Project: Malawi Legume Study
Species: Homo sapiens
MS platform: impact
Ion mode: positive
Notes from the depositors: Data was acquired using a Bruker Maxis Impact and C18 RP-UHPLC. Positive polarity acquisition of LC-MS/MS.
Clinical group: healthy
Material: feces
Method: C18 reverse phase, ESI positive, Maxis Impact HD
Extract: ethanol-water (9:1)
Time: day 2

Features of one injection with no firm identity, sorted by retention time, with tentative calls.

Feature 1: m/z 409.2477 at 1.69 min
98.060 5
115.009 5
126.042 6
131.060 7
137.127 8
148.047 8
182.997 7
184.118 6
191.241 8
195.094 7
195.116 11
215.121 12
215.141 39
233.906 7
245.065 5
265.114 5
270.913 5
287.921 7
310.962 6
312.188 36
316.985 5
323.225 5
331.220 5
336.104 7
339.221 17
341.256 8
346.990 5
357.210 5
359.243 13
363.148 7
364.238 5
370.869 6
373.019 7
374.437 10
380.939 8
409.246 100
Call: Best ion formula, uncertain: C25H33N2O3+. A better scan would help confirm this.

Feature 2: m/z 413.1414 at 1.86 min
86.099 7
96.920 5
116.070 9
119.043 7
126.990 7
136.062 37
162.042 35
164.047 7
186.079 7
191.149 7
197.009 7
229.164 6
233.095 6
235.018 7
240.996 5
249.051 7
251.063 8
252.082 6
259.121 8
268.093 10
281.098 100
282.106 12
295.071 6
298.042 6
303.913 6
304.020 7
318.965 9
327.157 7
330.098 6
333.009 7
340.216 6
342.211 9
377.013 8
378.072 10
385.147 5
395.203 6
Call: Tentatively N6-Threonylcarbamoyladenosine, CC(O)C(NC(=O)Nc1ncnc2c1ncn2C1OC(CO)C(O)C1O)C(=O)O (C15H20N6O8, [M+H]+). Class: Purine nucleosides. Confidence 0.59.
Peaks:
  385.147 C14H21N6O7+ (loss of CO)
  298.042 C9H8N5O7+ (loss of C6H13NO)
  282.106 C7H16N5O7+ (loss of C8H5NO)
  268.093 C11H14N3O5+ (loss of C4H7N3O3)
  259.121 C13H15N4O2+ (loss of C2H6N2O6)
  252.082 C7H14N3O7+ (loss of C8H7N3O)
  251.063 C6H11N4O7+ (loss of C9H10N2O)
  197.009 C8H5O6+
  186.079 C9H8N5+
  162.042 C8H6N2O2+•
  116.070 C5H10NO2+
Candidates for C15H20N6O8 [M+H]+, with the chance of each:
  59% N6-Threonylcarbamoyladenosine, CC(O)C(NC(=O)Nc1ncnc2c1ncn2C1OC(CO)C(O)C1O)C(=O)O
  5% CC(O)C(NC(=O)Nc1ncnc2c1ncn2C1(O)COC(CO)C1O)C(=O)O
  4% CC(O)C(NC(=O)Nc1ncnc2c1ncn2C1(CO)OCC(O)C1O)C(=O)O
  32% other

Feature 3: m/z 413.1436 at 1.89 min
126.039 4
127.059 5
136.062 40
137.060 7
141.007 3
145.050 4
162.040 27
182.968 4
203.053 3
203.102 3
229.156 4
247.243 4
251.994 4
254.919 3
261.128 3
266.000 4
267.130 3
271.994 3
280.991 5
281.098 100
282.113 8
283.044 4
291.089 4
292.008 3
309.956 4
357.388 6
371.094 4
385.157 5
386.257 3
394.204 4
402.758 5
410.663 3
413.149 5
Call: [M+H]+ of C15H20N6O8; a weak lead is N6-Threonylcarbamoyladenosine, CC(O)C(NC(=O)Nc1ncnc2c1ncn2C1OC(CO)C(O)C1O)C(=O)O or something close to it. Class: Purine nucleosides. Confidence 0.64.
Peaks:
  162.040 C5H8NO5+
  145.050 C6H9O4+
  137.060 C8H9O2+
  136.062 C5H6N5+
Candidates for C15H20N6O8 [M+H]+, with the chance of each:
  45% N6-Threonylcarbamoyladenosine, CC(O)C(NC(=O)Nc1ncnc2c1ncn2C1OC(CO)C(O)C1O)C(=O)O
  55% other

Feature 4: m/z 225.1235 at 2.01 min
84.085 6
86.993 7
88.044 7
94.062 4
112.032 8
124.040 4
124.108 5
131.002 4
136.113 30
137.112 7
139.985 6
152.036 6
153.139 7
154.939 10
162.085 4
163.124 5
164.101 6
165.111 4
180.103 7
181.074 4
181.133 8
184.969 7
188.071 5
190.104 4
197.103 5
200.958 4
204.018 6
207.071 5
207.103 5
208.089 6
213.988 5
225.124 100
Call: Best ion formula, uncertain: C11H17N2O3+.

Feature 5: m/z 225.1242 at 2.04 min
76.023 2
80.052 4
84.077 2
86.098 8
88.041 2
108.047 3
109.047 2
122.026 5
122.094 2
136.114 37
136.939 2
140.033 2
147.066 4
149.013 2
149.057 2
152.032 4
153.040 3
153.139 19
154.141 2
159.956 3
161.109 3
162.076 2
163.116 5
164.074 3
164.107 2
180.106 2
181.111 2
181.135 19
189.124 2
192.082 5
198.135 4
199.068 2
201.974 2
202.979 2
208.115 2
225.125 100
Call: Best ion formula, uncertain: C11H17N2O3+. A better scan would help confirm this.

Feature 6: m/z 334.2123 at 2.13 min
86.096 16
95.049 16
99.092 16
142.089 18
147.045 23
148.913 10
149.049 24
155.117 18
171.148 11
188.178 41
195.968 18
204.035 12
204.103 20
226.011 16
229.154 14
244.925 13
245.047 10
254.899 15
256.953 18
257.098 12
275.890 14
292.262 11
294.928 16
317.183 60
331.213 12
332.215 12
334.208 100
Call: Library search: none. No formula scored well. Small ions: 99.092 C5H11N2+, 86.096 C5H12N+. Possible markers: 86.096 (leucine or isoleucine immonium).

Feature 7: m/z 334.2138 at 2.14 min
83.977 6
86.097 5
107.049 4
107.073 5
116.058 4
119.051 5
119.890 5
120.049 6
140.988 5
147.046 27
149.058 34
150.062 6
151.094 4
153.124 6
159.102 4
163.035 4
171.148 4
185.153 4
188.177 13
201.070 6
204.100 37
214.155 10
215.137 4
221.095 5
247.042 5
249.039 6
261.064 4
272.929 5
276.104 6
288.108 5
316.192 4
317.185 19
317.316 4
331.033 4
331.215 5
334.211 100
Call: The ion is C18H28N3O3+. A better scan would help confirm this.

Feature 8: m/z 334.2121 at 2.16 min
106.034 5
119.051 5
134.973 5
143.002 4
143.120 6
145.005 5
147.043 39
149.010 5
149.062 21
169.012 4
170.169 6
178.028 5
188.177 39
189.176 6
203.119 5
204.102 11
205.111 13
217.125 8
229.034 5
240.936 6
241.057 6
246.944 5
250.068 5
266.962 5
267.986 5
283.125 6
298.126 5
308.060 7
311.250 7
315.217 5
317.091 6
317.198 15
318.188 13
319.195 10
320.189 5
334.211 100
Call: The ion is C18H28N3O3+. A better scan would help confirm this.

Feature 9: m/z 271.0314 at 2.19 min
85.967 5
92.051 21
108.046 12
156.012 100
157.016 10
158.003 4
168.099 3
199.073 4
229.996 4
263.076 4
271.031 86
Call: Tentatively sulfamethizole, Cc1nnc(NS(=O)(=O)c2ccc(N)cc2)s1 (C9H10N4O2S2, [M+H]+). Class: Benzene and substituted derivatives. A better scan would help confirm this. Confidence 0.52.
Peaks:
  271.031 precursor
  156.012 C6H6NO2S+ (loss of C3H5N3S)
Candidates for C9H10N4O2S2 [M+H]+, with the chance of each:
  52% sulfamethizole, Cc1nnc(NS(=O)(=O)c2ccc(N)cc2)s1
  48% other

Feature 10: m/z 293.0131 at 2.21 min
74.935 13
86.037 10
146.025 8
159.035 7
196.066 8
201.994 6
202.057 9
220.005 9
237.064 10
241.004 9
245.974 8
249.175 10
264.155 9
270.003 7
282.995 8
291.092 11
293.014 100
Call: Best ion formula, uncertain: C9H10N4NaO2S2+. A better scan would help confirm this.

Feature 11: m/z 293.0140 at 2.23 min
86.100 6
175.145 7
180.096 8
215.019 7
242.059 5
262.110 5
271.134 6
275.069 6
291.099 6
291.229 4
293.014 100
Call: Best ion formula, uncertain: C9H10N4NaO2S2+. A better scan would help confirm this.

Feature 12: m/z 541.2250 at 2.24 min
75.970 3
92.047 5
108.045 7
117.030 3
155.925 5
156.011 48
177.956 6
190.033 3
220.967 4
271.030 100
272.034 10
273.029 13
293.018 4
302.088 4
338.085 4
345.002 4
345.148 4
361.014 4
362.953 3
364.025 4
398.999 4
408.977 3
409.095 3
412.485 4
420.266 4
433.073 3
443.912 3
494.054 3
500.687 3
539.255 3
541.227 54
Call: Best ion formula, uncertain: C24H38NaO12+. Another ion of the same compound would help confirm this. Confidence 0.84.
Peaks:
  541.227 precursor
  271.030 C7H11O11+

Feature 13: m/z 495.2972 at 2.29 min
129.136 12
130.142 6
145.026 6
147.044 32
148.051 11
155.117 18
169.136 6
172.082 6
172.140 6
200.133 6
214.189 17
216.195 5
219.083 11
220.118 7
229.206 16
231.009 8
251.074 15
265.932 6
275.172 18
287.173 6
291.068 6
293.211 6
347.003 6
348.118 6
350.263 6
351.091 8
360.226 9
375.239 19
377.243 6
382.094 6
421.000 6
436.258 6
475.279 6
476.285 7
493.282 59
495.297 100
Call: The ion is C28H39N4O4+. A better scan would help confirm this.

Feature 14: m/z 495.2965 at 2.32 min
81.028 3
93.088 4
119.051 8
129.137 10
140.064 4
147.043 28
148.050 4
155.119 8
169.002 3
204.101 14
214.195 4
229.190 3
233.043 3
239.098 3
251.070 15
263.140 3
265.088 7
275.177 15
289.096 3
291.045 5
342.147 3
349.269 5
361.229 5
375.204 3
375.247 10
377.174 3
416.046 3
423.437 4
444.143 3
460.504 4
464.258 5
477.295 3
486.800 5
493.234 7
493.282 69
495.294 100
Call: The ion is C28H39N4O4+. A better scan would help confirm this.

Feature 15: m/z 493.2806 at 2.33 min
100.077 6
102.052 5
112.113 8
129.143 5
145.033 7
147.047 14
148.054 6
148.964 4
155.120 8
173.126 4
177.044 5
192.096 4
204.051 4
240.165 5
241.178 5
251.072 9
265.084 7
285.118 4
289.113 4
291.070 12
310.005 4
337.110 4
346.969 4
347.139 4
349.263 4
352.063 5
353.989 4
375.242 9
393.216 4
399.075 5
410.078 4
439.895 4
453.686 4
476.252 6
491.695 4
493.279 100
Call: Best ion formula, uncertain: C28H37N4O4+. A better scan would help confirm this.

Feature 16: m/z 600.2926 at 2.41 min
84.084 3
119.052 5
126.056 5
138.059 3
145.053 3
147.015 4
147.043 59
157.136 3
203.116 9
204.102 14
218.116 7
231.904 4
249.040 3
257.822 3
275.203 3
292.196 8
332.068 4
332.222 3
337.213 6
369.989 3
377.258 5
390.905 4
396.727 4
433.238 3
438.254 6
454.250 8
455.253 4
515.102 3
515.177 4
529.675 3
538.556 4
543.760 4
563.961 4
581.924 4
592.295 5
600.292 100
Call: Best ion formula, uncertain: C31H42N3O9+. A better scan would help confirm this. Confidence 0.79.
Peaks:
  600.292 precursor
  455.253 C26H35N2O5+ (loss of C5H7NO4)
  454.250 C29H32N3O2+ (loss of C2H10O7)
  438.254 C29H32N3O+ (loss of C2H10O8)
  433.238 C28H33O4+ (loss of C3H9N3O5)
  377.258 C25H33N2O+
  337.213 C18H29N2O4+
  332.222 C20H30NO3+
  249.040 C12H9O6+
  204.102 C12H14NO2+
  147.043 C7H5N3O+•
  126.056 C6H8NO2+
